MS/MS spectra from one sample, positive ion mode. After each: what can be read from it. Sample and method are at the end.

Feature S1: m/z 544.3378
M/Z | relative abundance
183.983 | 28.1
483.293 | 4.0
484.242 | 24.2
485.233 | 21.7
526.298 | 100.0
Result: Composition C28H51NO7P+; not identified further. A better scan would help confirm this. Much of the strong signal is not assigned to this ion. Elutes at 410 s.

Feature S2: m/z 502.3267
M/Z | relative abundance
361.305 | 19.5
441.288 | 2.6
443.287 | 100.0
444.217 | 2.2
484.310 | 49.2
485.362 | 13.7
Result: Ion formula probably C26H49NO6P+. A better scan would help confirm this. Elutes at 406 s.

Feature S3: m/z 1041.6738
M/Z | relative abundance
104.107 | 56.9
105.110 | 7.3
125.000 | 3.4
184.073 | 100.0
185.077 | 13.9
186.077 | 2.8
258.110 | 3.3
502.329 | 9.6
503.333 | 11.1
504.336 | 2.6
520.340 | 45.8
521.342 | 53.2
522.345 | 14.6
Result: Ion formula probably C52H101N2O14P2+. The selected precursor is its M+2 isotope peak. (p = 0.77). Elutes at 406 s.

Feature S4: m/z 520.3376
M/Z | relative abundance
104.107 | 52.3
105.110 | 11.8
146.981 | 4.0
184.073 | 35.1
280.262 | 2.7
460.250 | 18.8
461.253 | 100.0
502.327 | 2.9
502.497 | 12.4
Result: Composition C26H51NO7P+; not identified further. Elutes at 438 s.

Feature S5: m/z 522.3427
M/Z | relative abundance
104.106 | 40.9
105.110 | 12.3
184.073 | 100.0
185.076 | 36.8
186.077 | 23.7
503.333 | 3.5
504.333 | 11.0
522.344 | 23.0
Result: Precursor loses H2O to 504.333. Fragments with one fitting formula: 104.106 C5H14NO+. No formula scored well. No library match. Elutes at 403 s.

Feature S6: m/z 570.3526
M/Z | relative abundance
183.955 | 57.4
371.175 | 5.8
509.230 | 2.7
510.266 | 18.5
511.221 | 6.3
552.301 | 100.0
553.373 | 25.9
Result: Ion formula probably C30H53NO7P+. A better scan would help confirm this. Much of the strong signal is not assigned to this ion. Elutes at 416 s.

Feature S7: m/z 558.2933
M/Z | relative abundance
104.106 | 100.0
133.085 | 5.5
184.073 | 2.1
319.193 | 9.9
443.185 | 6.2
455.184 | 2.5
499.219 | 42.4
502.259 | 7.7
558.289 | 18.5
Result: Likely the lipid LPC 18:2 (C26H50NO7P, [M+K]+). Another ion of the same compound would help confirm this. (p = 0.75). Elutes at 411 s.
Peaks:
- 104.106 C5H14NO+
- 499.219 C23H41KO7P+ (loss of C3H9N)
- 558.289 C26H50KNO7P+ (precursor)

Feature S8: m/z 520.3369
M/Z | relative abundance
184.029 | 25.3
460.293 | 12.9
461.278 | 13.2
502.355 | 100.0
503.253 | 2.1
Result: Composition C26H51NO7P+; not identified further. A better scan would help confirm this. Much of the strong signal is not assigned to this ion. Elutes at 424 s.

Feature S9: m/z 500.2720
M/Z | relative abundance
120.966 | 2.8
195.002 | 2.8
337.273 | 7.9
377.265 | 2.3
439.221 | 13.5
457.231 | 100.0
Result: A weak lead: LPE 18:2, C23H44NO7P, [M+Na]+. (p = 0.53). Elutes at 419 s.
Peaks:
- 337.273 C21H37O3+ (loss of C2H7NNaO4P)
- 439.221 C21H37NaO6P+ (loss of C2H7NO)
- 457.231 C21H39NaO7P+ (loss of C2H5N)

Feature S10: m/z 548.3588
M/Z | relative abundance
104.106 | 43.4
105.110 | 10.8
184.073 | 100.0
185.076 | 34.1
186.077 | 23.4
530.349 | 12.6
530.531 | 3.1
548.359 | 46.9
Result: Precursor loses H2O to 530.349. Fragments with one fitting formula: 104.106 C5H14NO+. No formula scored well. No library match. Elutes at 429 s.

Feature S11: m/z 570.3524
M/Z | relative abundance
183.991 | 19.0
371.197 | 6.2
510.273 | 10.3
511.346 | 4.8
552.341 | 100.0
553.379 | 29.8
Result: Composition C30H53NO7P+; not identified further. A better scan would help confirm this. Elutes at 433 s.

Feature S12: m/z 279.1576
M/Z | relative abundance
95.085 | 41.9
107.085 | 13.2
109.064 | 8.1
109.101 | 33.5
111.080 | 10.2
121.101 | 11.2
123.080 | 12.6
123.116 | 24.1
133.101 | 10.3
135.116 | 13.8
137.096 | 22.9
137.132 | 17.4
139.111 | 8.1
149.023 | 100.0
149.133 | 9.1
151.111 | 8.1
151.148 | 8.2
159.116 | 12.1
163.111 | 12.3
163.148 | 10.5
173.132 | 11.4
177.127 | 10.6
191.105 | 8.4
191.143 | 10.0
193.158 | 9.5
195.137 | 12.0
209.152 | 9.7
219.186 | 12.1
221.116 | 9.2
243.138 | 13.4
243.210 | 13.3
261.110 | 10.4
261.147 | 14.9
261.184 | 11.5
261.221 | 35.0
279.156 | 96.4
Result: Ion C16H23O4+, likely [M+H]+ of C16H22O4; structure open. (p = 0.93). Elutes at 420 s.
Peaks:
- 95.085 C7H11+ (loss of C9H12O4)
- 107.085 C8H11+ (loss of C8H12O4)
- 109.064 C7H9O+ (loss of C9H14O3)
- 109.101 C8H13+ (loss of C8H10O4)
- 111.080 C7H11O+ (loss of C9H12O3)
- 121.101 C9H13+ (loss of C7H10O4)
- 123.080 C8H11O+ (loss of C8H12O3)
- 123.116 C9H15+ (loss of C7H8O4)
- 133.101 C10H13+ (loss of C6H10O4)
- 135.116 C10H15+ (loss of C6H8O4)
- 137.096 C9H13O+ (loss of C7H10O3)
- 137.132 C10H17+ (loss of C6H6O4)
- 139.111 C9H15O+ (loss of C7H8O3)
- 149.023 C8H5O3+ (loss of C8H18O)
- 149.133 C11H17+ (loss of C5H6O4)
- 151.111 C10H15O+ (loss of C6H8O3)
- 151.148 C11H19+ (loss of C5H4O4)
- 159.116 C12H15+ (loss of C4H8O4)
- 163.111 C11H15O+ (loss of C5H8O3)
- 163.148 C12H19+ (loss of C4H4O4)
- 173.132 C13H17+ (loss of C3H6O4)
- 177.127 C12H17O+ (loss of C4H6O3)
- 191.143 C13H19O+ (loss of C3H4O3)
- 193.158 C13H21O+ (loss of C3H2O3)
- 195.137 C12H19O2+ (loss of C4H4O2)
- 209.152 C13H21O2+ (loss of C3H2O2)
- 221.116 C13H17O3+ (loss of C3H6O)
- 243.138 C16H19O2+ (loss of 2 H2O)
- 261.147 C16H21O3+ (loss of H2O)
- 279.156 C16H23O4+ (precursor)
Ranked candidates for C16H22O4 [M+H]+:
- Dibutyl phthalate, CCCCOC(=O)c1ccccc1C(=O)OCCCC (0.20)
- Diisobutyl phthalate, CC(C)COC(=O)c1ccccc1C(=O)OCC(C)C (0.11)
- MEHP, CCCCC(CC)COC(=O)c1ccccc1C(=O)O (0.06)
- Octyl hydrogen phthalate, CCCCCCCCOC(=O)c1ccccc1C(=O)O (0.04)
- none of these (0.59)

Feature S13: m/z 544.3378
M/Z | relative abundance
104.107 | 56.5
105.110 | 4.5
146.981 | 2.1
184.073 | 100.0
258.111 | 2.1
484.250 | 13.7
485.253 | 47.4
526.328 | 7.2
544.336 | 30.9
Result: Likely the lipid LPC 20:4 (C28H50NO7P, [M+H]+). (p = 0.75). Elutes at 409 s.
Peaks:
- 104.107 C5H14NO+
- 184.073 C5H15NO4P+
- 526.328 C28H49NO6P+ (loss of H2O)
- 544.336 C28H51NO7P+ (precursor)

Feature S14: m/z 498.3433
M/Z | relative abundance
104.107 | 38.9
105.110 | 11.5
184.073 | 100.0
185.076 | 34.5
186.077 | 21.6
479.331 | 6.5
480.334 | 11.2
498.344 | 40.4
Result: Ion formula probably C24H51NO7P+. The selected precursor is its M+2 isotope peak. (p = 0.87). Elutes at 437 s.

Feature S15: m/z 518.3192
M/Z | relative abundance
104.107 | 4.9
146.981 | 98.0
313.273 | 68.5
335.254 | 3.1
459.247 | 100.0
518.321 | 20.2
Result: A weak lead: LPC 16:0, C24H50NO7P, [M+Na]+. (p = 0.64). Elutes at 432 s.
Peaks:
- 104.107 C5H14NO+
- 146.981 C2H5NaO4P+
- 313.273 C19H37O3+
- 459.247 C21H41NaO7P+ (loss of C3H9N)
- 518.321 C24H50NNaO7P+ (precursor)

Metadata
Instrument: LTQ Velos ETD
Method: LC-MS/MS lipidomics positive mode
Run type: pooled QC
Data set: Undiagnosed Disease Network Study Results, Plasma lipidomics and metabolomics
